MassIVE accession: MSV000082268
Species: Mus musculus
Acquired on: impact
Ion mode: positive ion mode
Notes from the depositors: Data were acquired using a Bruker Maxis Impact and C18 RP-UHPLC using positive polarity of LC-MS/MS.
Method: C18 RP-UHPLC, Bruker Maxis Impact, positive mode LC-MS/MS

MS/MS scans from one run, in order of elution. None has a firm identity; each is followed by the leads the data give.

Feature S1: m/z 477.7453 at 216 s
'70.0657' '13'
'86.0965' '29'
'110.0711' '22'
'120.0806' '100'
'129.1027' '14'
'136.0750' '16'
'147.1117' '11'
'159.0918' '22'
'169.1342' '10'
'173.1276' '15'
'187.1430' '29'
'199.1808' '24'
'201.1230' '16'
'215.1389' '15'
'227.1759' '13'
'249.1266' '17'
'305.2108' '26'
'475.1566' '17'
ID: Low-mass fragments fit 147.1117 C6H15N2O2+, 86.0965 C5H12N+, 70.0657 C4H8N+. Commonly read as 86.0965 (leucine or isoleucine immonium), though other structures fit. No formula scored well. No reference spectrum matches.

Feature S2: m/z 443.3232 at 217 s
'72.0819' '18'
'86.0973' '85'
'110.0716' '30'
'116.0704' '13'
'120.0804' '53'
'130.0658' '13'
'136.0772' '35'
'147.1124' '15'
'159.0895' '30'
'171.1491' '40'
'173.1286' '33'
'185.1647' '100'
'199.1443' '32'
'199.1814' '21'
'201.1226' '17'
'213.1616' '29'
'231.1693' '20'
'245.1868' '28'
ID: Best ion formula, uncertain: C22H43N4O5+.
Assigned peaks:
  72.0819 = C4H10N+
  86.0973 = C5H12N+
  110.0716 = C5H8N3+
  116.0704 = C5H10NO2+
  130.0658 = C9H8N+
  136.0772 = C8H10NO+
  147.1124 = C6H15N2O2+
  171.1491 = C9H19N2O+
  173.1286 = C8H17N2O2+
  185.1647 = C10H21N2O+
  199.1443 = C10H19N2O2+
  199.1814 = C11H23N2O+
  201.1226 = C9H17N2O3+
  231.1693 = C11H23N2O3+
  245.1868 = C12H25N2O3+

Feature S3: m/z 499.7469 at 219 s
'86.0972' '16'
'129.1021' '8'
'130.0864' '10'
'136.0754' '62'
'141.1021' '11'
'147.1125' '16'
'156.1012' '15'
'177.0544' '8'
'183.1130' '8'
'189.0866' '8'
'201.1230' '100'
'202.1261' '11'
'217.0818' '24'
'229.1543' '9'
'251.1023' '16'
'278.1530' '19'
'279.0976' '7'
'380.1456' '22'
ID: Low-mass fragments fit 86.0972 C5H12N+. Commonly read as 86.0972 (leucine or isoleucine immonium), though other structures fit. No formula scored well. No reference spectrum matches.

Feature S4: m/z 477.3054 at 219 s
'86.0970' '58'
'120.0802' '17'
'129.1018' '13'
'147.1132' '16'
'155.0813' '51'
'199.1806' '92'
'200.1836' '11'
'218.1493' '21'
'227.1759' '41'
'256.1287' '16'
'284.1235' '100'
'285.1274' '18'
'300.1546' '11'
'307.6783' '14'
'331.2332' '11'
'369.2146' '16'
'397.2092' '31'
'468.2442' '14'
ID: Low-mass fragments fit 86.0970 C5H12N+. Commonly read as 86.0970 (leucine or isoleucine immonium), though other structures fit. No formula scored well. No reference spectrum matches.

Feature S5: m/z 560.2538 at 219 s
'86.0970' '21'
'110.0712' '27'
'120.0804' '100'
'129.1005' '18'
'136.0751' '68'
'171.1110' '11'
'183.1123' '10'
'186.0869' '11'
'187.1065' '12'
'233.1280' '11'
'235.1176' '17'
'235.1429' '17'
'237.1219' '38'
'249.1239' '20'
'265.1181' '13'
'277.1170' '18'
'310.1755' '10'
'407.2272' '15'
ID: Ion C25H39N5NaO6S+, likely [M+Na]+ of C25H39N5O6S; structure open. Another ion of the same compound would help confirm this.
Assigned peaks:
  86.0970 = C5H12N+
  110.0712 = C5H8N3+
  171.1110 = C6H16N2NaO2+

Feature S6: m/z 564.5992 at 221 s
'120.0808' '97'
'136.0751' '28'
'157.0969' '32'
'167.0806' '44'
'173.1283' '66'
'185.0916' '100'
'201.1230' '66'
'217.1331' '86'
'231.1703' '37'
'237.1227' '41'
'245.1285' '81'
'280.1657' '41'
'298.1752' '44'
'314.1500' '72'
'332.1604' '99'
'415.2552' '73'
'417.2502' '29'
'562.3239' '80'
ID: No formula scored well. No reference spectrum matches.

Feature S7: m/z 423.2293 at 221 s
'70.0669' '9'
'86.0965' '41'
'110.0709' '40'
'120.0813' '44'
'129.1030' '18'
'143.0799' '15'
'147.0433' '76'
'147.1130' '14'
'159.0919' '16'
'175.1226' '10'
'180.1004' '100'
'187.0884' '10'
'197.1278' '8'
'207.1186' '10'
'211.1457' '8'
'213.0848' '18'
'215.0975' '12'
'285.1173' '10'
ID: Best ion formula, uncertain: C20H31N4O6+. The call may need more than this one scan.
Chance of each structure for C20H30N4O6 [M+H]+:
  0.42 Lys-Phe-Glu, NCCCCC(N)C(=O)NC(Cc1ccccc1)C(=O)NC(CCC(=O)O)C(=O)O
  0.58 other
Assigned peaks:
  70.0669 = C4H8N+
  86.0965 = C5H12N+
  110.0709 = C5H8N3+
  143.0799 = C6H11N2O2+
  147.0433 = C9H7O2+
  147.1130 = C6H15N2O2+
  159.0919 = C10H11N2+
  175.1226 = C11H15N2+
  187.0884 = C11H11N2O+
  197.1278 = C10H17N2O2+
  207.1186 = C16H15+
  211.1457 = C11H19N2O2+
  215.0975 = C4H15N4O6+
  285.1173 = C11H17N4O5+

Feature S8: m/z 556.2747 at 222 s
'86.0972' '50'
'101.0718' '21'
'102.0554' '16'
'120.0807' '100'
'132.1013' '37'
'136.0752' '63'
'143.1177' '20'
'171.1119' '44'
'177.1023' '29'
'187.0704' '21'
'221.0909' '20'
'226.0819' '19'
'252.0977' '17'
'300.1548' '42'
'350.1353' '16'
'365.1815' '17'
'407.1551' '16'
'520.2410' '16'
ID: Low-mass fragments fit 102.0554 C4H8NO2+, 101.0718 C4H9N2O+, 86.0972 C5H12N+. Commonly read as 86.0972 (leucine or isoleucine immonium), though other structures fit. Candidate ion formulas, none certain: C22H42N3O13+ (96% of fragment height). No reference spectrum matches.

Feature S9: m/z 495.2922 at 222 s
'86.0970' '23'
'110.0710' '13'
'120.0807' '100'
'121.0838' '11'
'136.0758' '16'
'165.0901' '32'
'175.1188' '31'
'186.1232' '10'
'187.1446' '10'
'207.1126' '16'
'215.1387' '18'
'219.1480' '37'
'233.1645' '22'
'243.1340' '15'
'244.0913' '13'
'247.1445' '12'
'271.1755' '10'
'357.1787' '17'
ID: Low-mass fragments fit 86.0970 C5H12N+. Commonly read as 86.0970 (leucine or isoleucine immonium), though other structures fit. No formula scored well. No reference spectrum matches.

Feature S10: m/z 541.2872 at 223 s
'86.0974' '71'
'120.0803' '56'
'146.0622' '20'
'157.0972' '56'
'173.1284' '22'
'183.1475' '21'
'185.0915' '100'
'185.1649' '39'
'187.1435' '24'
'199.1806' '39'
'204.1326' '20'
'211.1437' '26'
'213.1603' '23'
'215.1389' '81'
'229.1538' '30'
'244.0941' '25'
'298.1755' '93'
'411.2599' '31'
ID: Low-mass fragments fit 86.0974 C5H12N+. Commonly read as 86.0974 (leucine or isoleucine immonium), though other structures fit. No formula scored well. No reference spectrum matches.

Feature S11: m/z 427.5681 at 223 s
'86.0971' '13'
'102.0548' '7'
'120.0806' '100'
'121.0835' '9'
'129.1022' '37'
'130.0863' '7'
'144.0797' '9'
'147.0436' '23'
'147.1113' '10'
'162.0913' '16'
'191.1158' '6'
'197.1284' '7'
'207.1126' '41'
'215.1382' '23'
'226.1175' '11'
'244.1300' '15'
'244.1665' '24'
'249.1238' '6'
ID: Low-mass fragments fit 147.1113 C6H15N2O2+, 102.0548 C4H8NO2+, 86.0971 C5H12N+. No formula scored well. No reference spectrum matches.

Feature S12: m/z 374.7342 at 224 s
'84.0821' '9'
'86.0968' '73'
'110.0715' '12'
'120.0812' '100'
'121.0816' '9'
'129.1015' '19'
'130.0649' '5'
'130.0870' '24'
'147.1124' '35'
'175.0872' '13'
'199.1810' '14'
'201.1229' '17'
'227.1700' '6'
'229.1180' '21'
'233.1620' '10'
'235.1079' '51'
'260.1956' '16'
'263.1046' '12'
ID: Low-mass fragments fit 86.0968 C5H12N+, 84.0821 C5H10N+. Commonly read as 86.0968 (leucine or isoleucine immonium), though other structures fit. No formula scored well. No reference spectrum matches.

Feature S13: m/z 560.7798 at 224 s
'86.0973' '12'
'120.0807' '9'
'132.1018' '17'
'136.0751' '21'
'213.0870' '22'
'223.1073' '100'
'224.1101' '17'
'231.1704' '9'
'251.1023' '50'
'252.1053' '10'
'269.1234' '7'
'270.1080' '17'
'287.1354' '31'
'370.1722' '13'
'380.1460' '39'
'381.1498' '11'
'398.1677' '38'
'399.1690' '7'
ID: Low-mass fragments fit 86.0973 C5H12N+. No formula scored well. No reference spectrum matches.

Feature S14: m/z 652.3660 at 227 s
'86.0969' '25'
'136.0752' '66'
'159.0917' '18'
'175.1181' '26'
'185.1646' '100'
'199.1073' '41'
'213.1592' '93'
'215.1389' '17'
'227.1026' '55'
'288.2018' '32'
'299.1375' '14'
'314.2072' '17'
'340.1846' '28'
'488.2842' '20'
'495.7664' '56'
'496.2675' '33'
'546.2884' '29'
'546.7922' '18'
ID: Low-mass fragments fit 86.0969 C5H12N+. Commonly read as 86.0969 (leucine or isoleucine immonium), though other structures fit. No formula scored well. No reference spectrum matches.

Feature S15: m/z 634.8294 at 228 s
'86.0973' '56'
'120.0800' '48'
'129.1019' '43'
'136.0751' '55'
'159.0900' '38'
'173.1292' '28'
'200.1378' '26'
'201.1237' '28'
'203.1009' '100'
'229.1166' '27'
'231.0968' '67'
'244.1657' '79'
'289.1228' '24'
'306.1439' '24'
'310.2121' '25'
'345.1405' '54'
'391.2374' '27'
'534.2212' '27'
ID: Low-mass fragments fit 86.0973 C5H12N+. Commonly read as 86.0973 (leucine or isoleucine immonium), though other structures fit. No formula scored well. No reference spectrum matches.

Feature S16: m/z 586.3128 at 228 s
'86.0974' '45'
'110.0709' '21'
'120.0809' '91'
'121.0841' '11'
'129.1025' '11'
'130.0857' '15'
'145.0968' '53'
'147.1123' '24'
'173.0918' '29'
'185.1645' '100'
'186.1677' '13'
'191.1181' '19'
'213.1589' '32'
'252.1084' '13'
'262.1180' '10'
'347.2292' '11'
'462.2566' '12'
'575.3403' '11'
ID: Low-mass fragments fit 86.0974 C5H12N+. Commonly read as 86.0974 (leucine or isoleucine immonium), though other structures fit. No formula scored well. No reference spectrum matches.

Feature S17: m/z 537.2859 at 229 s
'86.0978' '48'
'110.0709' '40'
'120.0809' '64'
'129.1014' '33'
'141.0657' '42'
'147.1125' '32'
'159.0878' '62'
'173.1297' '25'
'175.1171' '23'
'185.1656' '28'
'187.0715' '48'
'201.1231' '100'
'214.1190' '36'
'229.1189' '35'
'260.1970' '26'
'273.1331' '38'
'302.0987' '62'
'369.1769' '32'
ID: Low-mass fragments fit 86.0978 C5H12N+. Commonly read as 86.0978 (leucine or isoleucine immonium), though other structures fit. No formula scored well. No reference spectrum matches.

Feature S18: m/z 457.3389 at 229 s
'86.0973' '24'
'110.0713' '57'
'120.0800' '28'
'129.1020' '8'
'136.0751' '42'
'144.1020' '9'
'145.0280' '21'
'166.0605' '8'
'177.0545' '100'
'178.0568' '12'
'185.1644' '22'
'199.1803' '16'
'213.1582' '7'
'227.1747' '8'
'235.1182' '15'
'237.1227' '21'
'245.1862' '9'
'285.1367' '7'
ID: Ion C23H45N4O5+, likely [M+H]+ of C23H44N4O5; structure open. This scan alone may not settle the call.
Assigned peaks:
  86.0973 = C5H12N+
  110.0713 = C5H8N3+
  136.0751 = C8H10NO+
  144.1020 = C7H14NO2+
  145.0280 = C9H5O2+
  166.0605 = C7H8N3O2+
  177.0545 = C10H9O3+
  185.1644 = C10H21N2O+
  199.1803 = C11H23N2O+
  213.1582 = C11H21N2O2+
  227.1747 = C12H23N2O2+
  235.1182 = C11H15N4O2+
  237.1227 = C12H17N2O3+
  245.1862 = C12H25N2O3+

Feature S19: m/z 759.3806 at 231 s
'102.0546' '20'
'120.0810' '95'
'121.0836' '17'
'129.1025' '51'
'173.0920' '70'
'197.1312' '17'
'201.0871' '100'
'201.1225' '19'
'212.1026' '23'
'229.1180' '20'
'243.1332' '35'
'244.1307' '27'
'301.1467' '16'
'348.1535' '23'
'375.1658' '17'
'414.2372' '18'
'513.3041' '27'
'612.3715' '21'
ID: Low-mass fragments fit 102.0546 C4H8NO2+. No formula scored well. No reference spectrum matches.

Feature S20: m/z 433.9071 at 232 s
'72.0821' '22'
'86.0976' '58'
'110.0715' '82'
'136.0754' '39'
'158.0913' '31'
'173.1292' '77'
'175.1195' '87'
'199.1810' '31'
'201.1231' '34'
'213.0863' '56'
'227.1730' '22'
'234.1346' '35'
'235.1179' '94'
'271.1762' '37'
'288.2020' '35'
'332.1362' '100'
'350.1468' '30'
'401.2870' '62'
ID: Low-mass fragments fit 86.0976 C5H12N+, 72.0821 C4H10N+. Commonly read as 86.0976 (leucine or isoleucine immonium), though other structures fit. No formula scored well. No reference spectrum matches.

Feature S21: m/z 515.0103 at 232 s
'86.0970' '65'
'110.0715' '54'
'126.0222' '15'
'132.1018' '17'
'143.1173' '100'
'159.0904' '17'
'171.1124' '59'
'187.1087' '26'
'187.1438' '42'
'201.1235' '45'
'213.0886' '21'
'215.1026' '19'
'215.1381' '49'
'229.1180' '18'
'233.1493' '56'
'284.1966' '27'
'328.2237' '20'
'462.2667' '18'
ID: Low-mass fragments fit 86.0970 C5H12N+. Commonly read as 86.0970 (leucine or isoleucine immonium), though other structures fit. No formula scored well. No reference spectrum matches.

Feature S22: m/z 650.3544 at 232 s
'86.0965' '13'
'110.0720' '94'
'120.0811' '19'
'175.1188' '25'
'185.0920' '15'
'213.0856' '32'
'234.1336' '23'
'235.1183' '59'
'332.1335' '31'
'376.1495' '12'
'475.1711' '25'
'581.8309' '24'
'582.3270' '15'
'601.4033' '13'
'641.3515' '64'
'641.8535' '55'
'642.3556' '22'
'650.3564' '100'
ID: Best ion formula, uncertain: C35H48N5O7+. Another ion of the same compound would help confirm this.
Assigned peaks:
  86.0965 = C5H12N+
  110.0720 = C5H8N3+
  175.1188 = C6H15N4O2+
  185.0920 = C8H13N2O3+
  332.1335 = C15H18N5O4+
  376.1495 = C18H22N3O6+
  475.1711 = C28H27O7+
  582.3270 = C31H44N5O6+
  650.3564 = C35H48N5O7+ precursor

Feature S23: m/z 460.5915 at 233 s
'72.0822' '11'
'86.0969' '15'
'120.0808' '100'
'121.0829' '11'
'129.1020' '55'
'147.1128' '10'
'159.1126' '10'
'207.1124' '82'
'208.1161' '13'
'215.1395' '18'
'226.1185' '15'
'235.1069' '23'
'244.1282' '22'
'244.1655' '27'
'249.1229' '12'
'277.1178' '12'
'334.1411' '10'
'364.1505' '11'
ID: Low-mass fragments fit 86.0969 C5H12N+, 72.0822 C4H10N+. Commonly read as 86.0969 (leucine or isoleucine immonium), though other structures fit. No formula scored well. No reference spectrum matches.

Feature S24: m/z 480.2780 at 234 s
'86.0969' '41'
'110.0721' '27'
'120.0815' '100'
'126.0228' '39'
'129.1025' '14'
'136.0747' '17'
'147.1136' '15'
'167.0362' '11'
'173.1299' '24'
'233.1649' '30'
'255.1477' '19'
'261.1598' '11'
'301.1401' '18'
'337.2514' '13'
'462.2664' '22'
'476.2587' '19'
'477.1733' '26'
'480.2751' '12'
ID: Composition C26H42NO5S+; not identified further. This scan alone may not settle the call.
Assigned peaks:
  86.0969 = C5H12N+
  126.0228 = C2H8NO3S+
  136.0747 = C8H10NO+
  167.0362 = C5H11O4S+
  337.2514 = C24H33O+
  462.2664 = C26H40NO4S+
  480.2751 = C26H42NO5S+ precursor

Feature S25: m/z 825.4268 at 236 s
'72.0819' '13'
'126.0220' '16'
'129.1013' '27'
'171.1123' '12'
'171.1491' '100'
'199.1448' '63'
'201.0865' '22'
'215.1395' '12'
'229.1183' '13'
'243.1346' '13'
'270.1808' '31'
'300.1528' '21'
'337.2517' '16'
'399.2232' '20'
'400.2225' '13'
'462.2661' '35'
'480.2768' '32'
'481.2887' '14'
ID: Low-mass fragments fit 72.0819 C4H10N+. No formula scored well. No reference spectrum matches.
